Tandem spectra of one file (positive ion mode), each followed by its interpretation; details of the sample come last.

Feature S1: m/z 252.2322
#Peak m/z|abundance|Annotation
55.055|24|C4H7+ loss of C12H23NO
57.070|32|C4H9+ loss of C12H21NO
67.055|56|C5H7+ loss of C11H23NO
69.070|50|C5H9+ loss of C11H21NO
81.070|86|C6H9+ loss of C10H21NO
83.086|37|C6H11+ loss of C10H19NO
93.070|32|C7H9+ loss of C9H21NO
95.086|100|C7H11+ loss of C9H19NO
97.101|25|C7H13+ loss of C9H17NO
107.085|24|C8H11+ loss of C8H19NO
109.101|60|C8H13+ loss of C8H17NO
119.086|24|C9H11+ loss of C7H19NO
121.101|30|C9H13+ loss of C7H17NO
123.117|38|C9H15+ loss of C7H15NO
133.101|39|C10H13+ loss of C6H17NO
135.117|34|C10H15+ loss of C6H15NO
137.133|29|C10H17+ loss of C6H13NO
147.117|24|
161.133|27|
217.195|67|C16H25+ loss of H2O + NH3
235.206|43|C16H27O+ loss of NH3
252.231|45|precursor
Annotation: Tentatively the lipid FA 16:2 amide (C16H29NO, [M+H]+). Estimated probability 0.55. It comes off at 321 s.

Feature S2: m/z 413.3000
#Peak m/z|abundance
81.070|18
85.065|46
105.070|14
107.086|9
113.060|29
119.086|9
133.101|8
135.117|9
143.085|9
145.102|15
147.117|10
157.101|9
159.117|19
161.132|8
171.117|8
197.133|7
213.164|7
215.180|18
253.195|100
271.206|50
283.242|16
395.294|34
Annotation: By mass alone: 171.117 C13H15+, 161.132 C12H17+, 159.117 C12H15+, 157.101 C12H13+, 147.117 C11H15+, 145.102 C11H13+, 143.085 C11H11+, 135.117 C10H15+, 133.101 C10H13+, 119.086 C9H11+, 113.060 C6H9O2+, 107.086 C8H11+, 105.070 C8H9+, 85.065 C5H9O+, 81.070 C6H9+. Tentative formulas, best first: C22H41N2O5+ (93% of fragment height). It comes off at 329 s.

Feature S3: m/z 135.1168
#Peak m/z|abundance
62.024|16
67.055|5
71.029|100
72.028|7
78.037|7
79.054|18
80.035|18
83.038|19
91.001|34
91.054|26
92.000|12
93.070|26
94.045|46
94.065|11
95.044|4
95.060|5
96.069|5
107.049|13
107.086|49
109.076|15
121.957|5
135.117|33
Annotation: Ion formula C10H15+; adduct and structure open. It comes off at 331 s.

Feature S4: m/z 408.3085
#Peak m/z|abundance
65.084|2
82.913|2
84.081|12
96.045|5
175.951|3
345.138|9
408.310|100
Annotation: By mass alone: 96.045 C5H6NO+, 84.081 C5H10N+. Possible markers: 84.081 (lysine or pipecolate immonium). It comes off at 337 s.

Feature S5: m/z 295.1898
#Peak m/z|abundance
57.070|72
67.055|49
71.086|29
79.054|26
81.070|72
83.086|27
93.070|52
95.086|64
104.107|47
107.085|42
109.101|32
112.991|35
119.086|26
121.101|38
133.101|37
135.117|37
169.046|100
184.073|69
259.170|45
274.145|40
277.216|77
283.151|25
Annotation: Losses from the precursor: 2 H2O to 259.170. By mass alone: 135.117 C10H15+, 133.101 C10H13+, 121.101 C9H13+, 119.086 C9H11+, 109.101 C8H13+, 107.085 C8H11+, 104.107 C5H14NO+, 95.086 C7H11+, 93.070 C7H9+, 83.086 C6H11+, 81.070 C6H9+, 79.054 C6H7+, 71.086 C5H11+, 67.055 C5H7+, 57.070 C4H9+. Possible markers: 104.107 (choline). It comes off at 338 s.

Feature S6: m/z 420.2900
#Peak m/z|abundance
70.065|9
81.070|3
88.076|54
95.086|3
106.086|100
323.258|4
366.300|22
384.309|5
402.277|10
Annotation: Tentative formulas, best first: C28H38NO2+ (60% of fragment height). Under C28H38NO2+: main product ions: 106.086 C4H12NO2+, 88.076 C4H10NO+, 70.065 C4H8N+. It comes off at 345 s.

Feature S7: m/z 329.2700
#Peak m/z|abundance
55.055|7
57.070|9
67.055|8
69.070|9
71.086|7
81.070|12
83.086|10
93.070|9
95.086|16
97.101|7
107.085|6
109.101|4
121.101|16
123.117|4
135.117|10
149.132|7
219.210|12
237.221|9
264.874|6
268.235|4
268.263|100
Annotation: Ion formula C19H37O4+; adduct and structure open. It comes off at 346 s.

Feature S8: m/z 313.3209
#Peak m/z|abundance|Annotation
71.086|6|C5H11+
81.070|5|C6H9+
84.960|9|
95.085|7|C7H11+
174.900|7|
192.911|8|
248.900|11|
266.911|7|
268.263|100|C17H34NO+ loss of C2H7N
269.267|9|
277.216|4|
295.226|5|
313.321|55|precursor
Annotation: [M+H]+ of C19H40N2O; probably N-[3-(dimethylamino)propyl]tetradecanamide, CCCCCCCCCCCCCC(=O)NCCCN(C)C or a near isomer. Likely class: Fatty Acyls. A better scan would help confirm this. Estimated probability 0.75. It comes off at 348 s.
Possible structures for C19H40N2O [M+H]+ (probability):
- N-[3-(dimethylamino)propyl]tetradecanamide, CCCCCCCCCCCCCC(=O)NCCCN(C)C (0.75)
- none of these (0.25)

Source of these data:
Sample origin: Mus musculus
Mass spectrometer: Q Exactive
Extract: methanol-water (4:1)
Strain: C57BL/6N
Material: serum
Method: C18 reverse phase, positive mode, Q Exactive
Treatment: sleep deprivation
Dataset: ONR Primary - plasma
Tags: sleep, GNPS, plasma, metabolomics
